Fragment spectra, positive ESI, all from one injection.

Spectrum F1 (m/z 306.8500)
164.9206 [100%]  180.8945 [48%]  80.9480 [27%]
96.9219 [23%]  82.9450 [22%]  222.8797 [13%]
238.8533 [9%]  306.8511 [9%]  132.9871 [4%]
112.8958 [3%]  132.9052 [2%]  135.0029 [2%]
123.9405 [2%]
Reads as inorganic or metal-containing ion. (p = 0.80). tR 15 s.

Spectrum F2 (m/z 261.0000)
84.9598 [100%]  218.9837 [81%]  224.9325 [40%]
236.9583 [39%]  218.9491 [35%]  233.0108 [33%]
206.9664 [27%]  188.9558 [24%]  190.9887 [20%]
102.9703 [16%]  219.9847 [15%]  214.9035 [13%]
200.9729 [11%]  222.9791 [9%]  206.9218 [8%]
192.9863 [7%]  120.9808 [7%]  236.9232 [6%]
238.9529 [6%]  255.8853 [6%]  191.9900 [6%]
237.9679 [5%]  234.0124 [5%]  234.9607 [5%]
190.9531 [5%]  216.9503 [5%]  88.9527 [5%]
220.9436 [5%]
Reads as inorganic or metal-containing ion. (p = 0.65). tR 18 s.

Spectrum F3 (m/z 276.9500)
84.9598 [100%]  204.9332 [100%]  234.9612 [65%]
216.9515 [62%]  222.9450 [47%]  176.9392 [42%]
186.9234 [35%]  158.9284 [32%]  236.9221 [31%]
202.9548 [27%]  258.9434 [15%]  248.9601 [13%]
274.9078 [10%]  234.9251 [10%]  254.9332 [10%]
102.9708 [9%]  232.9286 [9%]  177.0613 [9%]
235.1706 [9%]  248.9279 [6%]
Reads as inorganic or metal-containing ion. (p = 0.80). tR 22 s.

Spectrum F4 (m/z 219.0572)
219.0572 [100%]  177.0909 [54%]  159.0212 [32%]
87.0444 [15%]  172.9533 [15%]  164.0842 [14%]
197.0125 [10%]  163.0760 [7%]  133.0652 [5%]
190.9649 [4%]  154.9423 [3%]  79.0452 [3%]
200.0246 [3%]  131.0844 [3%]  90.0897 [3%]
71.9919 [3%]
Best ion formula, uncertain: C12H12O2P+. This spectrum alone may not be enough to confirm it. tR 139 s.

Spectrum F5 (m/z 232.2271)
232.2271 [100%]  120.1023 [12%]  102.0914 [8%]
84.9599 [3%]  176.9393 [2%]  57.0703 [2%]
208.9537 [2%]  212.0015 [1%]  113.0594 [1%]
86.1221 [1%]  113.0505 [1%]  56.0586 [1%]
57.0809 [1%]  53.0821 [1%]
Best ion formula, uncertain: C13H30NO2+. Another ion of the same compound would help confirm this. (p = 0.60). tR 147 s.
Peak formulas, by exact mass: 232.2271 C13H30NO2+ (precursor); 120.1023 C5H14NO2+ (C8H16 lost); 102.0914 C5H12NO+ (C8H18O lost); 57.0703 C4H9+ (C9H21NO2 lost)

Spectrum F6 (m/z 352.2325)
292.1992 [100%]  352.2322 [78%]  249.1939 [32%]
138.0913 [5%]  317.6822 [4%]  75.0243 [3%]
Best ion formula, uncertain: C16H34NO7+. Another ion of the same compound would help confirm this. tR 151 s.

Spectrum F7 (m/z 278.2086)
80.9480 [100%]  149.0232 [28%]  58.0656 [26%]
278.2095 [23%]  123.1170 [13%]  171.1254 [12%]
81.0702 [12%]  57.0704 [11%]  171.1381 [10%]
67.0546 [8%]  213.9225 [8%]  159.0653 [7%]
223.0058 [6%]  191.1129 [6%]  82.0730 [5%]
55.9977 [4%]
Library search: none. No formula scored well. Low-mass fragments fit 171.1381 C10H19O2+, 123.1170 C9H15+, 81.0702 C6H9+, 67.0546 C5H7+, 58.0656 C3H8N+, 57.0704 C4H9+. tR 207 s.

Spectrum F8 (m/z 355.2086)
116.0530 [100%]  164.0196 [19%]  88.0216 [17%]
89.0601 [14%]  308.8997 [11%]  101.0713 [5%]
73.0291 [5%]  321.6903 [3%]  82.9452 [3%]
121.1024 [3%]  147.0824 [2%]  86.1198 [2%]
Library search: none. Formula candidates: C15H35N2O3S2+ (70% of fragment height). If right, neutral C15H34N2O3S2, [M+H]+. If C15H35N2O3S2+: fragments: 164.0196 C5H10NOS2+, 116.0530 C5H10NS+, 101.0713 C4H9N2O+, 88.0216 C3H6NS+, 73.0291 C3H5O2+. tR 219 s.

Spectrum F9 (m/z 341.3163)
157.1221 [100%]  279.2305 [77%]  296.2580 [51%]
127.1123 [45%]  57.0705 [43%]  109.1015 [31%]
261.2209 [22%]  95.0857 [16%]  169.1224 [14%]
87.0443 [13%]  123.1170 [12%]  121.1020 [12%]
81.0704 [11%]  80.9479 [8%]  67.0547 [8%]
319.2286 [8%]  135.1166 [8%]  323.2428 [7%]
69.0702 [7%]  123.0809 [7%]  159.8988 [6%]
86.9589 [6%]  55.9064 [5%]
Best ion formula, uncertain: C20H41N2O2+. (p = 0.86). tR 258 s.
Ranked candidates for C20H40N2O2 [M+H]+: CC(C)CCC(CC(=O)NCCCN(C)C)C1CCOC(C)(C)C1 0.35; none of these 0.65
Peak formulas, by exact mass: 296.2580 C18H34NO2+ (C2H7N lost); 169.1224 C10H17O2+ (C10H24N2 lost); 157.1221 C9H17O2+ (C11H24N2 lost); 135.1166 C10H15+; 127.1123 C8H15O+; 123.1170 C9H15+; 123.0809 C8H11O+; 121.1020 C9H13+; 109.1015 C8H13+; 95.0857 C7H11+; 87.0443 C4H7O2+; 81.0704 C6H9+; 69.0702 C5H9+; 67.0547 C5H7+; 57.0705 C4H9+

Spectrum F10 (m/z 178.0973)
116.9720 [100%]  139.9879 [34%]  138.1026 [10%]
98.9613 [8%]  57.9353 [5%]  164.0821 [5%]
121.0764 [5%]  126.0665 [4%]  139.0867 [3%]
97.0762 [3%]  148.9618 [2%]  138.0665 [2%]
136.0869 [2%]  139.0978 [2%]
Best ion formula, uncertain: C9H12N3O+. This scan alone may not settle the call. Much of the strong signal is not assigned to this ion. tR 431 s.

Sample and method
Source given for the study: environmental samples
MS platform: Q Exactive
Preparation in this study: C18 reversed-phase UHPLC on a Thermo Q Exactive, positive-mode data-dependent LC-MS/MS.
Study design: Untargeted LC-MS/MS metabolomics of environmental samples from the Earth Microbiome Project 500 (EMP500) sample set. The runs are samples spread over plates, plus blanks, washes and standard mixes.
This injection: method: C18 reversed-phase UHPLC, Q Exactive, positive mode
Data set: EMP 500 Metabolomics
Tags: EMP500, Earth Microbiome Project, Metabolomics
